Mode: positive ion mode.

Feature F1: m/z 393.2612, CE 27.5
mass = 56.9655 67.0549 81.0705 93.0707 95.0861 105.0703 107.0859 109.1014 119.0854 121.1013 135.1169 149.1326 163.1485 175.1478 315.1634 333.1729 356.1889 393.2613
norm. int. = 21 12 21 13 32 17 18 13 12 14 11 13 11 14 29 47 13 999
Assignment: Low-mass fragments fit 163.1485 C12H19+, 149.1326 C11H17+, 135.1169 C10H15+, 121.1013 C9H13+, 119.0854 C9H11+, 109.1014 C8H13+, 107.0859 C8H11+, 105.0703 C8H9+, 95.0861 C7H11+, 81.0705 C6H9+.

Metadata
Species named by the depositors: Bassia scoparia
Instrument: Q Exactive
Project: Reference metabolome of Bassia scoparia, several tissues, redundant spectra removed
